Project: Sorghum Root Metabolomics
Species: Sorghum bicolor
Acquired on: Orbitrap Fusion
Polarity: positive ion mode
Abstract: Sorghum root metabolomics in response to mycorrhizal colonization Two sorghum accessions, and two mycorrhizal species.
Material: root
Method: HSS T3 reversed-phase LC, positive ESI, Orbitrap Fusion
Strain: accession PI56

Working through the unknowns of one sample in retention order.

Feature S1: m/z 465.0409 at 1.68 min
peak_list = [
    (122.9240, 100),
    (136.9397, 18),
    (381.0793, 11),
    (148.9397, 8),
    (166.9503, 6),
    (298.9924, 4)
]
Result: Reads as inorganic or metal-containing ion.

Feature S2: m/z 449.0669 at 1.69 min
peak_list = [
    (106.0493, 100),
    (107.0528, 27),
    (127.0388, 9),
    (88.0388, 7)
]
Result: Formula candidates: C21H19Cl2N2O5+ 0.09. Fragments with one fitting formula: 127.0388 C6H7O3+, 106.0493 C3H8NO3+, 88.0388 C3H6NO2+.

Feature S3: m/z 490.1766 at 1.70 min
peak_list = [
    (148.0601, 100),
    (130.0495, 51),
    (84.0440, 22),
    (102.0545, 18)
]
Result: Reads as magnesium adduct ion (MgC17H30N4O11+).

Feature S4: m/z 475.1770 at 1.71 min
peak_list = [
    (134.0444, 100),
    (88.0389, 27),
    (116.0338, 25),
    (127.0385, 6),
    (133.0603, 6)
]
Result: Fragments with one fitting formula: 127.0385 C6H7O3+, 116.0338 C4H6NO3+, 88.0389 C3H6NO2+.

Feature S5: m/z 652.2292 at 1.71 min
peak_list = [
    (148.0600, 100, "C5H10NO4+"),
    (130.0494, 41, "C5H8NO3+"),
    (84.0440, 15, "C4H6NO+"),
    (102.0545, 15, "C4H8NO2+"),
    (127.0385, 9, "C6H7O3+"),
    (145.0491, 7, "C6H9O4+"),
    (85.0280, 5, "C4H5O2+")
]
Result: Best ion formula, uncertain: C23H42NO20+. This ion alone may not settle the call.

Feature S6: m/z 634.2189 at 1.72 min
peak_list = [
    (148.0600, 100, "C5H10NO4+"),
    (130.0493, 44, "C5H8NO3+"),
    (84.0439, 15, "C4H6NO+"),
    (102.0545, 15, "C4H8NO2+"),
    (145.0491, 5, "C6H9O4+"),
    (127.0384, 5, "C6H7O3+")
]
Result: Best ion formula, uncertain: C23H40NO19+.

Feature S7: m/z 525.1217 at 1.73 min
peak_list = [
    (525.1210, 100, "C21H26NaO14+ precursor"),
    (363.0678, 24, "C15H16NaO9+"),
    (245.0494, 7, "C6H13O10+"),
    (365.0921, 5, "C10H21O14+"),
    (127.0383, 3, "C6H7O3+"),
    (434.9754, 3),
    (257.7910, 3),
    (330.6534, 3),
    (94.1206, 3),
    (109.9816, 2)
]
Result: Best ion formula, uncertain: C21H26NaO14+. This ion alone may not settle the call.

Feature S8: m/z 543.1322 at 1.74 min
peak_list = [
    (381.0789, 100, "C15H18NaO10+"),
    (543.1323, 94, "C21H28NaO15+ precursor"),
    (363.0681, 15, "C15H16NaO9+")
]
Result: C21H28NaO15+; most likely C21H28O15 as [M+Na]+. No structure assigned.

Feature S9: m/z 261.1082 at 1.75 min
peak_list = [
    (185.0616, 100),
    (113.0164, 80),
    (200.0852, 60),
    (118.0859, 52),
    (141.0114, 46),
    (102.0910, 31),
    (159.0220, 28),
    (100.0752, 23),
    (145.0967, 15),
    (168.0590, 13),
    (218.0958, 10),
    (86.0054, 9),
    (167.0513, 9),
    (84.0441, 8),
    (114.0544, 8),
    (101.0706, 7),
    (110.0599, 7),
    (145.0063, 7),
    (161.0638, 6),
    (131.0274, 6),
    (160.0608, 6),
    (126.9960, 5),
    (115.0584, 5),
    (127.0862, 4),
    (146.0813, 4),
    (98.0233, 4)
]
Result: Fragments with one fitting formula: 145.0967 C6H13N2O2+, 118.0859 C5H12NO2+, 114.0544 C5H8NO2+, 110.0599 C6H8NO+, 102.0910 C5H12NO+, 101.0706 C4H9N2O+, 100.0752 C5H10NO+, 84.0441 C4H6NO+.

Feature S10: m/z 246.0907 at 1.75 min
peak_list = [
    (169.0669, 100),
    (143.0273, 76, "C5H7N2OS+"),
    (184.0903, 53, "C8H14N3S+"),
    (115.0323, 44, "C4H7N2S+"),
    (118.0862, 31, "C5H12NO2+"),
    (125.0167, 14, "C5H5N2S+"),
    (114.0245, 11),
    (202.1009, 10, "C8H16N3OS+"),
    (129.0116, 9, "C4H5N2OS+"),
    (102.0912, 8, "C5H12NO+"),
    (138.0246, 8),
    (100.0755, 7, "C5H10NO+"),
    (101.0167, 6, "C3H5N2S+"),
    (130.0499, 5, "C5H8NO3+")
]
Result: C9H16N3O3S+; most likely C9H15N3O3S as [M+H]+. No structure assigned.
Ranked candidates for C9H15N3O3S [M+H]+: C[N+](C)(C)C(C(=O)[O-])C(O)c1c[nH]c(=S)[nH]1, p=53%; other, p=47%

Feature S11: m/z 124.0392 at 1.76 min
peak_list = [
    (124.0389, 100, "C6H6NO2+ precursor"),
    (96.0439, 67, "C5H6NO+"),
    (80.0491, 60, "C5H6N+")
]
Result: Likely nicotinic acid, O=C(O)c1cccnc1 or a close isomer (C6H5NO2, [M+H]+). Class: Pyridines and derivatives.
Ranked candidates for C6H5NO2 [M+H]+: nicotinic acid, O=C(O)c1cccnc1, p=43%; Isonicotinic acid, O=C(O)c1ccncc1, p=7%; 1,4-dihydrofuro[3,4-b]pyrrol-6-one, O=C1OCc2cc[nH]c21, p=3%; other, p=47%

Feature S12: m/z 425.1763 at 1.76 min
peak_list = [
    (126.0552, 100, "C6H8NO2+"),
    (138.0553, 55, "C7H8NO2+"),
    (204.0875, 26),
    (84.0445, 24, "C4H6NO+"),
    (168.0660, 13, "C8H10NO3+"),
    (186.0767, 12),
    (144.0660, 11, "C6H10NO3+")
]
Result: Tentatively NAGOS-2, CC(=O)NC1C(O)OC(CO)C(OC2OC(CO)C(O)C(O)C2NC(C)=O)C1O or a related isomer (C16H28N2O11, [M+H]+).
Ranked candidates for C16H28N2O11 [M+H]+: NAGOS-2, CC(=O)NC1C(O)OC(CO)C(OC2OC(CO)C(O)C(O)C2NC(C)=O)C1O, p=35%; GlcpNAc-(1->3)-GalpNAc, CC(=O)NC1C(OC2C(O)C(CO)OC(O)C2NC(C)=O)OC(CO)C(O)C1O, p=20%; CC(=O)NC1C(O)OC(COC2OC(CO)C(O)C(O)C2NC(C)=O)C(O)C1O, p=5%; alpha-GalpNAc-(1->3)-GalfNAc, CC(=O)NC1C(OC2C(NC(C)=O)C(O)OC2C(O)CO)OC(CO)C(O)C1O, p=4%; other, p=36%

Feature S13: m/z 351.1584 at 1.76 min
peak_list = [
    (85.0280, 100, "C4H5O2+"),
    (171.0648, 38, "C8H11O4+"),
    (144.1019, 16, "C7H14NO2+"),
    (104.1072, 10, "C5H14NO+"),
    (184.0640, 9, "C5H14NO4S+"),
    (130.0853, 7, "C6H12NO2+"),
    (351.1592, 7, "C14H27N2O6S+ precursor"),
    (168.0656, 7, "C8H10NO3+"),
    (122.1297, 5),
    (145.9639, 5),
    (314.9629, 5),
    (117.0332, 4, "C8H5O+"),
    (148.9658, 4),
    (101.0070, 4)
]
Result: Best ion formula, uncertain: C14H27N2O6S+.
Ranked candidates for C14H26N2O6S [M+H]+: CC(CC(=O)OC(CC(=O)[O-])C[N+](C)(C)C)SCC(N)C(=O)O (in silico), p=12%; other, p=88%

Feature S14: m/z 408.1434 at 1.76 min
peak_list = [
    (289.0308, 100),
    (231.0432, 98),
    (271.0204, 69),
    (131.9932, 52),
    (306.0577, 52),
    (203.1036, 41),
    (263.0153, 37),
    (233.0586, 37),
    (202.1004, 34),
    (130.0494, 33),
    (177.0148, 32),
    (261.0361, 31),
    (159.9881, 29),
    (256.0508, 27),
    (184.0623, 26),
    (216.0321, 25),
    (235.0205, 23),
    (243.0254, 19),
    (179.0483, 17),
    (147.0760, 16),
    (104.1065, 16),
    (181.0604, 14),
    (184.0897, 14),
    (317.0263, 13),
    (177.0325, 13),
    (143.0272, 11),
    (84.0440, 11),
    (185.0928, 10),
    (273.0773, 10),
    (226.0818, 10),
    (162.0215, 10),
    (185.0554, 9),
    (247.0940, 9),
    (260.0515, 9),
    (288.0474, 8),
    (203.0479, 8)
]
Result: Fragments with one fitting formula: 147.0760 C5H11N2O3+, 130.0494 C5H8NO3+, 104.1065 C5H14NO+, 84.0440 C4H6NO+. Commonly read as 104.1065 (choline), though other structures fit.

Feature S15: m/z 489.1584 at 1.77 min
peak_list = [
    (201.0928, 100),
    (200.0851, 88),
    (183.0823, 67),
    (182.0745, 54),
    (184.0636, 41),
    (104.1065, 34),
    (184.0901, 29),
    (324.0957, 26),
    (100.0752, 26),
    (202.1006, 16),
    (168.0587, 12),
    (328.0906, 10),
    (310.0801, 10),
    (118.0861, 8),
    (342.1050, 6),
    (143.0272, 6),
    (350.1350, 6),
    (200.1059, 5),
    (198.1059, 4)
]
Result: Fragments with one fitting formula: 118.0861 C5H12NO2+, 104.1065 C5H14NO+, 100.0752 C5H10NO+. Commonly read as 104.1065 (choline), though other structures fit.

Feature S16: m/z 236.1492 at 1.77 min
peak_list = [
    (236.1489, 100, "C10H22NO5+ precursor"),
    (87.0435, 10, "C4H7O2+"),
    (176.0912, 9, "C7H14NO4+"),
    (156.0650, 7, "C7H10NO3+"),
    (84.0437, 6, "C4H6NO+"),
    (128.0707, 5, "C6H10NO2+"),
    (144.1014, 4, "C7H14NO2+"),
    (146.0815, 4, "C6H12NO3+"),
    (131.0694, 4, "C6H11O3+"),
    (85.0278, 4, "C4H5O2+"),
    (103.0386, 3, "C4H7O3+"),
    (158.0802, 3, "C7H12NO3+"),
    (140.0338, 3),
    (100.0390, 3, "C4H6NO2+"),
    (181.9368, 3),
    (130.1715, 3)
]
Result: Best ion formula, uncertain: C10H22NO5+.
